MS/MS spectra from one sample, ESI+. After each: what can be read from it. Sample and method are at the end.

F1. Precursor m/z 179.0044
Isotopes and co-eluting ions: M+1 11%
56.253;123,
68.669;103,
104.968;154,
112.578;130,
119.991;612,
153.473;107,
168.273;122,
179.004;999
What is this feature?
Likely inorganic or metal-containing ion. A better scan would help confirm this. Confidence 0.78. Elutes at 5.9 min. CE 50.

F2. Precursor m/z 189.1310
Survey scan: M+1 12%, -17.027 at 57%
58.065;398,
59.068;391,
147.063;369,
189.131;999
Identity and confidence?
Ion formula probably C9H18NO3+. The selected precursor is its M+1 isotope peak. Elutes at 6.0 min. CE 50.

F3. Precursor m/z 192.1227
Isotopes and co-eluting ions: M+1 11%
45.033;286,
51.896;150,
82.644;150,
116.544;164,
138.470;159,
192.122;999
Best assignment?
Composition C8H18NO4+; not identified further. A better scan would help confirm this. Elutes at 6.0 min. CE 50.

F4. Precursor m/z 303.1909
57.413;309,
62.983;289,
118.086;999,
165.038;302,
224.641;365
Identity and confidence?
Ion formula probably C14H27N2O5+. Some main peaks are unassigned, so the spectrum may be mixed. Elutes at 6.1 min. CE 50.

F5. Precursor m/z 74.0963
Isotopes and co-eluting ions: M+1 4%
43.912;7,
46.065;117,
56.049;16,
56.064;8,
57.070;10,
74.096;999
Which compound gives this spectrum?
Composition C4H12N+; not identified further. Class: Organonitrogen compounds. Possibly formed in the source. Confidence 1.00. Elutes at 6.1 min. CE 50.
Assigned peaks: 46.065 C2H8N+ (C2H4 lost); 57.070 C4H9+ (NH3 lost); 74.096 C4H12N+ (precursor)

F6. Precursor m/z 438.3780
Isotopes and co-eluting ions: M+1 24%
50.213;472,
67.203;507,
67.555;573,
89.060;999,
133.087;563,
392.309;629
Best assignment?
Ion formula probably C23H52NO6+. Some main peaks are unassigned, so the spectrum may be mixed. Elutes at 6.2 min. CE 50.

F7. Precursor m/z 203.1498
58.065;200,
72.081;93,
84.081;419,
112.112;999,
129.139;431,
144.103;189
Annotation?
Ion formula probably C8H19N4O2+. Confidence 0.76. The spectrum may be mixed. Elutes at 6.3 min. CE 50.
Assigned peaks: 58.065 C3H8N+ (C5H11N3O2 lost); 72.081 C4H10N+ (C4H9N3O2 lost); 84.081 C5H10N+ (C3H9N3O2 lost); 112.112 C7H14N+ (CH5N3O2 lost); 129.139 C7H17N2+ (CH2N2O2 lost); 144.103 C7H14NO2+ (CH5N3 lost)

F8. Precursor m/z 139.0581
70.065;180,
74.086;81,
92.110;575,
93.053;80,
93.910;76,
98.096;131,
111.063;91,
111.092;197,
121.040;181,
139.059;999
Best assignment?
Composition C7H8NO2+; not identified further. The selected precursor is its M+1 isotope peak. The spectrum may be mixed. Elutes at 6.4 min. CE 50.

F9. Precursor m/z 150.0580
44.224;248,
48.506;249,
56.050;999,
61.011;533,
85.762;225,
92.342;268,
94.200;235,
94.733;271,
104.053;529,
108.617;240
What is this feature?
Likely formula C5H11NO2S ([M+H]+, ion C5H12NO2S+). Confidence 0.85. Elutes at 6.5 min. CE 50.
Assigned peaks: 56.050 C3H6N+ (C2H6O2S lost); 61.011 C2H5S+ (C3H7NO2 lost); 104.053 C4H10NS+ (CH2O2 lost)
Candidates for C5H11NO2S [M+H]+, with the chance of each: 0.43 Methionine, CSCCC(N)C(=O)O; 0.57 not listed

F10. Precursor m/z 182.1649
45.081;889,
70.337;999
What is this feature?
Ion formula probably C10H20N3+. A better scan would help confirm this. Some main peaks are unassigned, so the spectrum may be mixed. The spectrum may be mixed. Elutes at 6.7 min. CE 50.

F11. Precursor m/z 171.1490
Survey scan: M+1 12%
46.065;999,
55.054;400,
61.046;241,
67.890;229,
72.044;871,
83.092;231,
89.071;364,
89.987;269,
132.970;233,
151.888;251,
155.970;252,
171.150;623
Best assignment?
[M+H]+ of C9H18N2O, probably 3-Cyclohexyl-1,1-dimethylurea, CN(C)C(=O)NC1CCCCC1. A better scan would help confirm this. Confidence 0.86. Elutes at 6.7 min. CE 50.
Assigned peaks: 46.065 C2H8N+ (C7H11NO lost); 55.054 C4H7+ (C5H12N2O lost); 72.044 C3H6NO+ (C6H13N lost); 89.071 C3H9N2O+ (C6H10 lost); 171.150 C9H19N2O+ (precursor)
Candidates for C9H18N2O [M+H]+, with the chance of each: 0.86 3-Cyclohexyl-1,1-dimethylurea, CN(C)C(=O)NC1CCCCC1; 0.14 not listed

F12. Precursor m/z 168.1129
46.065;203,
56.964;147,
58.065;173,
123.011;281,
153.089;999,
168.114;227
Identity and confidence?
Likely formula C8H13N3O ([M+H]+, ion C8H14N3O+). Confidence 0.85. The spectrum may be mixed. Elutes at 6.7 min. CE 50.
Assigned peaks: 46.065 C2H8N+ (C6H6N2O lost); 58.065 C3H8N+ (C5H6N2O lost); 153.089 C7H11N3O+•; 168.114 C8H14N3O+ (precursor)

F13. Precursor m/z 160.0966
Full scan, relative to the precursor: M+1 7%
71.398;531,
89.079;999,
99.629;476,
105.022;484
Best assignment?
Composition C7H14NO3+; not identified further. A better scan would help confirm this. Some main peaks are unassigned, so the spectrum may be mixed. Elutes at 6.7 min. CE 50.

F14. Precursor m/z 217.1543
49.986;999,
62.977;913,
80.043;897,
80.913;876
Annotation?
Ion formula probably C10H21N2O3+. A better scan would help confirm this. Some main peaks are unassigned, so the spectrum may be mixed. The spectrum may be mixed. Elutes at 6.7 min. CE 50.

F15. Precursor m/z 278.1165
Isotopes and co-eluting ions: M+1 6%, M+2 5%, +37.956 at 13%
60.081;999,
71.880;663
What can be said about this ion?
Ion formula probably C10H20N3O4S+. A better scan would help confirm this. Confidence 0.75. Elutes at 6.8 min. CE 50.
Assigned peaks: 60.081 C3H10N+

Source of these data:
Organism or sample type: Homo sapiens (uninfected)
Instrument: Thermo Orbitrap Exploris 240
Sample: health: uninfected; time: 8 h; dose: 41 µM; material: red blood cells; chromatography: HILIC; Atlantis Premier BEH Z-HILIC (100 x 2.1mm, 1.7um)
Title: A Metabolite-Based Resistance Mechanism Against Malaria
